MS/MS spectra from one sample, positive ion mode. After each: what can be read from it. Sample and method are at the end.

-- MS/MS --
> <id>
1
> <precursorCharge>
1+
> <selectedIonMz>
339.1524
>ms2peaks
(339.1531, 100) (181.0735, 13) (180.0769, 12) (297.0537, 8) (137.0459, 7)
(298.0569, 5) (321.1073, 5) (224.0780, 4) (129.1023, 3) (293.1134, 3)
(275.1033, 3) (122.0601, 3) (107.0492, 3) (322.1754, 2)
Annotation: Fragments with one fitting formula: 137.0459 C5H5N4O+, 129.1023 C6H13N2O+, 122.0601 C7H8NO+, 107.0492 C7H7O+. No formula scored well. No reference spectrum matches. Elutes at 1.9 min.

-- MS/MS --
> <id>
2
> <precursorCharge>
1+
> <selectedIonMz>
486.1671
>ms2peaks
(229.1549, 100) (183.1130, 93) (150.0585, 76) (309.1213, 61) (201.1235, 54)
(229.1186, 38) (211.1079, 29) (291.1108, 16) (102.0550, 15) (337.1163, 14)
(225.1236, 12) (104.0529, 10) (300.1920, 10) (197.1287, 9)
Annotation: Fragments with one fitting formula: 102.0550 C4H8NO2+. Tentative formulas, best first: C22H29N3NaO6S+ (97% of fragment height). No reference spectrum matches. Elutes at 1.9 min.

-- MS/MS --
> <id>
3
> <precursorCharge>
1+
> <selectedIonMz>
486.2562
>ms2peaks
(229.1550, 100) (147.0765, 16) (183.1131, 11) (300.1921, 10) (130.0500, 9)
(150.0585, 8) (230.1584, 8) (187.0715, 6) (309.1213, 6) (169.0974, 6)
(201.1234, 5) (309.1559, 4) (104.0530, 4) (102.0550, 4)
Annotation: Best ion formula, uncertain: C21H36N5O8+. Confidence 0.57. Elutes at 1.9 min.
Fragment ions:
m/z 309.1559 C14H21N4O4+
m/z 300.1921 C14H26N3O4+
m/z 229.1550 C11H21N2O3+
m/z 201.1234 C9H17N2O3+
m/z 187.0715 C7H11N2O4+
m/z 183.1131 C9H15N2O2+
m/z 169.0974 C8H13N2O2+
m/z 147.0765 C5H11N2O3+
m/z 130.0500 C5H8NO3+

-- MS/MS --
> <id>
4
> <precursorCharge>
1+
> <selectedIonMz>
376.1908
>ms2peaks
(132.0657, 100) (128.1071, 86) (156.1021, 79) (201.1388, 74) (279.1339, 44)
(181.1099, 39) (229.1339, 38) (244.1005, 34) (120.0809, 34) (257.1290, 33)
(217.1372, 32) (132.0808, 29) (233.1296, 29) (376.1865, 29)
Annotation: Tentative formulas, best first: C16H30N3O5S+ (96% of fragment height). The first would be C16H29N3O5S as [M+H]+. If C16H30N3O5S+: main product ions: 279.1339 C14H19N2O4+, 257.1290 C15H17N2O2+, 244.1005 C11H18NO3S+, 233.1296 C13H17N2O2+, 229.1339 C14H17N2O+, 217.1372 C10H21N2OS+, 201.1388 C13H17N2+, 156.1021 C8H14NO2+, 132.0808 C9H10N+, 132.0657 C5H10NO3+, 128.1071 C7H14NO+, 120.0809 C8H10N+. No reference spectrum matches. Elutes at 1.9 min.

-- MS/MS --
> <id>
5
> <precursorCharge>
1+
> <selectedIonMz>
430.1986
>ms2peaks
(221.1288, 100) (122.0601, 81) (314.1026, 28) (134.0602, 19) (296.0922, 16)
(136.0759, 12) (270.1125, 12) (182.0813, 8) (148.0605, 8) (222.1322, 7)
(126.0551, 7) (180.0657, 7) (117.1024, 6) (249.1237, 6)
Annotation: Fragments with one fitting formula: 148.0605 C5H10NO4+, 136.0759 C8H10NO+, 126.0551 C6H8NO2+, 122.0601 C7H8NO+, 117.1024 C5H13N2O+. No formula scored well. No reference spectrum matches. Elutes at 2.0 min.

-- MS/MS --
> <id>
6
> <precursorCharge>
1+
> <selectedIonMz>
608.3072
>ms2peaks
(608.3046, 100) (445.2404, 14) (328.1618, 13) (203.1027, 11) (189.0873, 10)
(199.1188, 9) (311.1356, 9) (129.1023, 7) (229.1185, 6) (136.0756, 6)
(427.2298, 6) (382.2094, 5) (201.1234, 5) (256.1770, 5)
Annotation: Fragments with one fitting formula: 136.0756 C8H10NO+, 129.1023 C6H13N2O+. Possible markers: 136.0756 (tyrosine immonium). No formula scored well. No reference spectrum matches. Elutes at 2.0 min.

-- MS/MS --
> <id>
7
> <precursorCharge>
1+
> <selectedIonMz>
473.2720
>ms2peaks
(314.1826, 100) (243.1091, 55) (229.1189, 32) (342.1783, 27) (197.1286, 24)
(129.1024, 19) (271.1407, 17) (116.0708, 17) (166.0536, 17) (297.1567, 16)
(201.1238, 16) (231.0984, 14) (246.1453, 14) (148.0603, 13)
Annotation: Best ion formula, uncertain: C20H37N6O7+. Confidence 0.54. Elutes at 2.1 min.
Fragment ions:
m/z 342.1783 C14H24N5O5+
m/z 314.1826 C13H24N5O4+
m/z 297.1567 C13H21N4O4+
m/z 271.1407 C11H19N4O4+
m/z 246.1453 C10H20N3O4+
m/z 243.1091 C9H15N4O4+
m/z 201.1238 C9H17N2O3+
m/z 197.1286 C10H17N2O2+
m/z 166.0536 C11H6N2+•
m/z 148.0603 C5H10NO4+
m/z 129.1024 C6H13N2O+
m/z 116.0708 C5H10NO2+

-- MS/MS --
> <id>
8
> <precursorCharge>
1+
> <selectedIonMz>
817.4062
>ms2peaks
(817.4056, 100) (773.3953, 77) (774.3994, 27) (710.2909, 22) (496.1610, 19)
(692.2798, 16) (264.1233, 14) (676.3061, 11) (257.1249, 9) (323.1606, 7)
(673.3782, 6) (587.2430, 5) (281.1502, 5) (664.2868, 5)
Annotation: No formula scored well. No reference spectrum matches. Elutes at 2.2 min.

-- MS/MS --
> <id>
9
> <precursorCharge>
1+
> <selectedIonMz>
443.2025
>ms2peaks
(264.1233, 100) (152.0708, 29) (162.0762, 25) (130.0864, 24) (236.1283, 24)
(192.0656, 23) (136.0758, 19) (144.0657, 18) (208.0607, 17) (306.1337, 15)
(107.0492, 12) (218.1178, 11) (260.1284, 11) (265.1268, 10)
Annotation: Likely formula C20H30N2O9 ([M+H]+, ion C20H31N2O9+). This scan alone may not settle the call. Confidence 0.78. Elutes at 2.3 min.
Fragment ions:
m/z 306.1337 C16H20NO5+
m/z 264.1233 C14H18NO4+
m/z 260.1284 C15H18NO3+
m/z 236.1283 C13H18NO3+
m/z 218.1178 C13H16NO2+
m/z 208.0607 C10H10NO4+
m/z 192.0656 C10H10NO3+
m/z 162.0762 C6H12NO4+
m/z 152.0708 C8H10NO2+
m/z 144.0657 C6H10NO3+
m/z 136.0758 C8H10NO+
m/z 130.0864 C6H12NO2+
m/z 107.0492 C7H7O+

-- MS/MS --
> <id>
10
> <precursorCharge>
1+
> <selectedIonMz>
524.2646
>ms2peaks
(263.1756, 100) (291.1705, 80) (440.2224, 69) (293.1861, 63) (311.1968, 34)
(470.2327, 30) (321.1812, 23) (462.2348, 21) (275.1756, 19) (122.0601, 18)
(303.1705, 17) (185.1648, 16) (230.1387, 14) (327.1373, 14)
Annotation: Losses from the precursor: 3 H2O to 470.2327. Fragments with one fitting formula: 122.0601 C7H8NO+. No formula scored well. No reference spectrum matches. Elutes at 2.3 min.

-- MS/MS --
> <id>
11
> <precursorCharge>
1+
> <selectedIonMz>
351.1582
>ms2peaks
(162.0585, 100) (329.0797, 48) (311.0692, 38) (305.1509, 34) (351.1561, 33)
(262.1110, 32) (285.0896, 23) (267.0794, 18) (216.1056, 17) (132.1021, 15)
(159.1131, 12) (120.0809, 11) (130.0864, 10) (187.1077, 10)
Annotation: Best ion formula, uncertain: C14H27N2O6S+. Confidence 0.53. Elutes at 2.3 min.
Fragment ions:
m/z 351.1561 precursor
m/z 285.0896 C12H17N2O4S+ (loss of C2H10O2)
m/z 267.0794 C12H15N2O3S+ (loss of C2H12O3)
m/z 262.1110 C11H20NO4S+ (loss of C3H7NO2)
m/z 216.1056 C10H18NO2S+
m/z 187.1077 C8H15N2O3+
m/z 162.0585 C6H12NO2S+
m/z 159.1131 C7H15N2O2+
m/z 132.1021 C6H14NO2+
m/z 130.0864 C6H12NO2+
m/z 120.0809 C8H10N+

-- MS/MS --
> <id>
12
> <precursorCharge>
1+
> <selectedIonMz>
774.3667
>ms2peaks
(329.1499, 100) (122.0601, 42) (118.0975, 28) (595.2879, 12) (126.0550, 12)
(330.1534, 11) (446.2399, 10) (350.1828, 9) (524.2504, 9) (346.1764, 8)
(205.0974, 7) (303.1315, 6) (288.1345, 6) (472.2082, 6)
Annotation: Fragments with one fitting formula: 126.0550 C6H8NO2+, 122.0601 C7H8NO+, 118.0975 C4H12N3O+. No formula scored well. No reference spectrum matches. Elutes at 2.3 min.

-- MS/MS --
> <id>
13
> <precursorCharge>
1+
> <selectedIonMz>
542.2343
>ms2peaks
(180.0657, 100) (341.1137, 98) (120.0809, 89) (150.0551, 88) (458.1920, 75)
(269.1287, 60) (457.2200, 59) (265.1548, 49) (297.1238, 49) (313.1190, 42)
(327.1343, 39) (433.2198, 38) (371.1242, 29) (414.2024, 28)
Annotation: Fragments with one fitting formula: 120.0809 C8H10N+. Possible markers: 120.0809 (phenylalanine immonium). No formula scored well. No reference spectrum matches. Elutes at 2.4 min.

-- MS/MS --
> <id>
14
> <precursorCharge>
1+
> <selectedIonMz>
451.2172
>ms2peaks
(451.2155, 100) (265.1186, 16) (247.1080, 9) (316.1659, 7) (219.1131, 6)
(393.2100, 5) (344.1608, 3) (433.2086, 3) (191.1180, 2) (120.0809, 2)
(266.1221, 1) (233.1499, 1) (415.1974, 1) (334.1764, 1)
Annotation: Fragments with one fitting formula: 120.0809 C8H10N+. No formula scored well. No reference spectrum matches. Elutes at 2.5 min.

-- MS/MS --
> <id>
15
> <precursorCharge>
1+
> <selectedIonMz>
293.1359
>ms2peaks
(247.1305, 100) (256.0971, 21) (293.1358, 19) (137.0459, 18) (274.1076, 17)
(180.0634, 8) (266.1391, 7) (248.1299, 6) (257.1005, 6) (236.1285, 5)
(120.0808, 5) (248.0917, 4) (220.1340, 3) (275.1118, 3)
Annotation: Losses from the precursor: CH2O2 to 247.1305. Fragments with one fitting formula: 137.0459 C5H5N4O+. Tentative formulas, best first: C12H17N6O3+ (39% of fragment height); C12H25N2O2S2+ (41% of fragment height). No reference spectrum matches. Elutes at 2.5 min.

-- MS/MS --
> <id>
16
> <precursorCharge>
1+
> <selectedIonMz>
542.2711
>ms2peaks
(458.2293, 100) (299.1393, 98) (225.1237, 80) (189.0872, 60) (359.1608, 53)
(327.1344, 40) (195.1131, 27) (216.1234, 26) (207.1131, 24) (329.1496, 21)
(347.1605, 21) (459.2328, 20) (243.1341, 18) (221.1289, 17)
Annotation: No formula scored well. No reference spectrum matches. Elutes at 2.5 min.

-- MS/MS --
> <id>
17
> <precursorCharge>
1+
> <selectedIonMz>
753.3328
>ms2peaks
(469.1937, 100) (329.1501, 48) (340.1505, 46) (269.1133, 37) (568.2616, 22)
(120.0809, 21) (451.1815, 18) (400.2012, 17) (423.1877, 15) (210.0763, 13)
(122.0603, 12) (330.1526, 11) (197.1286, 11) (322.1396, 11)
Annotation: Fragments with one fitting formula: 122.0603 C7H8NO+, 120.0809 C8H10N+. Possible markers: 120.0809 (phenylalanine immonium). No formula scored well. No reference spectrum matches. Elutes at 2.5 min.

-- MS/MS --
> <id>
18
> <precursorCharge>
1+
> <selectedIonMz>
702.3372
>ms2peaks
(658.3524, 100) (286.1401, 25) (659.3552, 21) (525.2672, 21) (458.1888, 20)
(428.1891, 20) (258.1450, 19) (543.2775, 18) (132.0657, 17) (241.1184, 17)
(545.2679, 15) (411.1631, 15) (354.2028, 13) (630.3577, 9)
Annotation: Fragments with one fitting formula: 132.0657 C5H10NO3+. Tentative formulas, best first: C40H52N3O4S2+ (94% of fragment height). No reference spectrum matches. Elutes at 2.5 min.

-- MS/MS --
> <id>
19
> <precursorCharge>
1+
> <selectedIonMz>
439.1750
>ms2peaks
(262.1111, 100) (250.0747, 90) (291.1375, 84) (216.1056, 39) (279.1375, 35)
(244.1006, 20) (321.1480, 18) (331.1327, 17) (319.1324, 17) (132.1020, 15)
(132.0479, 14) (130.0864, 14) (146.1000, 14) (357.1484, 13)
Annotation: Fragments with one fitting formula: 132.1020 C6H14NO2+, 130.0864 C6H12NO2+. Tentative formulas, best first: C17H31N2O9S+ (100% of fragment height). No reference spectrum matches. Elutes at 2.5 min.

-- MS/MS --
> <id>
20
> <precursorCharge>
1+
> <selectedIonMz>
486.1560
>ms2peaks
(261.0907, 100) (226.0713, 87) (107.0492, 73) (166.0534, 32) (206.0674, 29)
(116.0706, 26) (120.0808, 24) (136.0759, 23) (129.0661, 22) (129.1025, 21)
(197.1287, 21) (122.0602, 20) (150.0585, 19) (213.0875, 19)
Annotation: Fragments with one fitting formula: 136.0759 C8H10NO+, 129.1025 C6H13N2O+, 129.0661 C5H9N2O2+, 122.0602 C7H8NO+, 120.0808 C8H10N+, 116.0706 C5H10NO2+, 107.0492 C7H7O+. Possible markers: 136.0759 (tyrosine immonium), 120.0808 (phenylalanine immonium). No formula scored well. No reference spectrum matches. Elutes at 2.6 min.

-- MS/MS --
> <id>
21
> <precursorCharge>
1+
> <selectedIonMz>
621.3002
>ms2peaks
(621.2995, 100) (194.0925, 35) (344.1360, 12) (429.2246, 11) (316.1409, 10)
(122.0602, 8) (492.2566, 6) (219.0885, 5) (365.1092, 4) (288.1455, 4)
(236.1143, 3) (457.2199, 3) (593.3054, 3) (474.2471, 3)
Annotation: Losses from the precursor: C5H7NO3 to 492.2566. Fragments with one fitting formula: 122.0602 C7H8NO+. No formula scored well. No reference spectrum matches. Elutes at 2.6 min.

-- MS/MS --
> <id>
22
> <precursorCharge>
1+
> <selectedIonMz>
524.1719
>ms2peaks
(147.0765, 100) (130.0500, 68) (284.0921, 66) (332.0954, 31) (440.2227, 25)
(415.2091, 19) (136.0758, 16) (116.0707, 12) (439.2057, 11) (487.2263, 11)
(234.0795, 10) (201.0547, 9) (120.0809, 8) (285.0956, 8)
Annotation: Fragments with one fitting formula: 147.0765 C5H11N2O3+, 136.0758 C8H10NO+, 130.0500 C5H8NO3+, 120.0809 C8H10N+, 116.0707 C5H10NO2+. Possible markers: 136.0758 (tyrosine immonium). No formula scored well. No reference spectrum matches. Elutes at 2.6 min.

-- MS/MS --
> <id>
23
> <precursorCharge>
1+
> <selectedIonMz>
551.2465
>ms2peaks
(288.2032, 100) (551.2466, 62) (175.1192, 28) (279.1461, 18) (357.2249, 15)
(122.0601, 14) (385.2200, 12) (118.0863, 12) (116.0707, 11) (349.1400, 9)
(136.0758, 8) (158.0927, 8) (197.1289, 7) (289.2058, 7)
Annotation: Fragments with one fitting formula: 158.0927 C6H12N3O2+, 136.0758 C8H10NO+, 122.0601 C7H8NO+, 118.0863 C5H12NO2+, 116.0707 C5H10NO2+. Tentative formulas, best first: C24H35N6O9+ (96% of fragment height). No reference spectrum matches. Elutes at 2.7 min.

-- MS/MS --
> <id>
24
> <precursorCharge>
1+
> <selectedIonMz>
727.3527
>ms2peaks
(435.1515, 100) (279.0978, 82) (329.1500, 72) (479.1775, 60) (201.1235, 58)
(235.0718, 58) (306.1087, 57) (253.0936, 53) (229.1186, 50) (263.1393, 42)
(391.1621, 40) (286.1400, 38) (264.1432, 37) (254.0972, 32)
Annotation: No formula scored well. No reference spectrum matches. Elutes at 2.9 min.

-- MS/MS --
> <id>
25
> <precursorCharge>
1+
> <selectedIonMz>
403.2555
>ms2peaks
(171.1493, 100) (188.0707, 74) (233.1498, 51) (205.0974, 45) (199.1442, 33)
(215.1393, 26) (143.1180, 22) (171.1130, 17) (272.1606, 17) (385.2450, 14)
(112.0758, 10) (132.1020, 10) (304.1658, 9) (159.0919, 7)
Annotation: Best ion formula, uncertain: C18H35N4O6+. Confidence 0.83. Elutes at 2.9 min.
Candidates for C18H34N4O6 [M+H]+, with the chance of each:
CC(C)CC(N)C(=O)NCC(=O)NC(C(=O)NC(CC(C)C)C(=O)O)C(C)O (0.10)
not listed (0.90)
Fragment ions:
m/z 385.2450 C18H33N4O5+ (loss of H2O)
m/z 304.1658 C16H22N3O3+ (loss of C2H13NO3)
m/z 272.1606 C12H22N3O4+
m/z 233.1498 C10H21N2O4+
m/z 215.1393 C10H19N2O3+
m/z 205.0974 C11H13N2O2+
m/z 199.1442 C10H19N2O2+
m/z 188.0707 C11H10NO2+
m/z 171.1493 C9H19N2O+
m/z 171.1130 C8H15N2O2+
m/z 159.0919 C10H11N2+
m/z 143.1180 C7H15N2O+
m/z 132.1020 C6H14NO2+
m/z 112.0758 C6H10NO+

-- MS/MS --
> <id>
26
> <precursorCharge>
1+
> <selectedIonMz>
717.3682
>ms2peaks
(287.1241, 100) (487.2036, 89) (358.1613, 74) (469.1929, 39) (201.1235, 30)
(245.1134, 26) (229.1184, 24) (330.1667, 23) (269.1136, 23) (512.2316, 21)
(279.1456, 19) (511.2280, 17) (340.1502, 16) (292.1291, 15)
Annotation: Best ion formula, uncertain: C31H53N6O13+. This scan alone may not settle the call. Confidence 0.67. Elutes at 2.9 min.
Fragment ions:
m/z 512.2316 C19H36N4O12+•
m/z 511.2280 C24H35N2O10+
m/z 487.2036 C20H31N4O10+
m/z 358.1613 C15H24N3O7+
m/z 340.1502 C15H22N3O6+
m/z 330.1667 C14H24N3O6+
m/z 292.1291 C14H18N3O4+
m/z 287.1241 C12H19N2O6+
m/z 279.1456 C13H19N4O3+
m/z 269.1136 C12H17N2O5+
m/z 245.1134 C10H17N2O5+
m/z 229.1184 C10H17N2O4+
m/z 201.1235 C9H17N2O3+

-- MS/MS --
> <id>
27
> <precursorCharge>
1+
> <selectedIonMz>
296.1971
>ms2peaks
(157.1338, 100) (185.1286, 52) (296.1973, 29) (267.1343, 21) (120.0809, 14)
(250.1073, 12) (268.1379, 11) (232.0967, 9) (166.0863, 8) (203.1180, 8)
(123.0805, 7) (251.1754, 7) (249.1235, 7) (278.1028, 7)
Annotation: Best ion formula, uncertain: C15H26N3O3+. Confidence 0.57. Elutes at 2.9 min.
Fragment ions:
m/z 296.1973 precursor
m/z 251.1754 C14H23N2O2+ (loss of CH3NO)
m/z 203.1180 C12H15N2O+ (loss of C3H11NO2)
m/z 185.1286 C9H17N2O2+
m/z 166.0863 C9H12NO2+
m/z 157.1338 C8H17N2O+
m/z 123.0805 C8H11O+
m/z 120.0809 C8H10N+

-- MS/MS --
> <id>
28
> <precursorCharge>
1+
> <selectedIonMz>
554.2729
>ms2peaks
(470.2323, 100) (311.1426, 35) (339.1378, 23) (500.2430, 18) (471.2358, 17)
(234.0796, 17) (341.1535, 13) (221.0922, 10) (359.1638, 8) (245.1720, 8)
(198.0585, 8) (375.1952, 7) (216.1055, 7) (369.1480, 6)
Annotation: Losses from the precursor: 3 H2O to 500.2430. No formula scored well. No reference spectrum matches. Elutes at 3.0 min.

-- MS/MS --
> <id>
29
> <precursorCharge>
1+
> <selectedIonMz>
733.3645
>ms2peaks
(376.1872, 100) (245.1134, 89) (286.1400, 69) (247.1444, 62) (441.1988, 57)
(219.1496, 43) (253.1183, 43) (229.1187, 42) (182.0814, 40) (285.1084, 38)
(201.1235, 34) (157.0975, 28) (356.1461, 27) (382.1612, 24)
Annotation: Fragments with one fitting formula: 157.0975 C7H13N2O2+. No formula scored well. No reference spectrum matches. Elutes at 3.0 min.

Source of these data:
Organism or sample type: Tumebacillus sp. BK434
Mass spectrometer: Q Exactive
Preparation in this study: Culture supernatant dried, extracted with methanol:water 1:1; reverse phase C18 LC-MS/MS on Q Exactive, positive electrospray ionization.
This injection: extract: methanol-water (1:1); strain: Tumebacillus sp. BK434; medium: R2A; material: culture supernatant; method: C18 reverse phase, positive mode, Q Exactive
Dataset: Populus trees 153 microbial isolates
Keywords: Populus tree, Plant-microbiome
Accession: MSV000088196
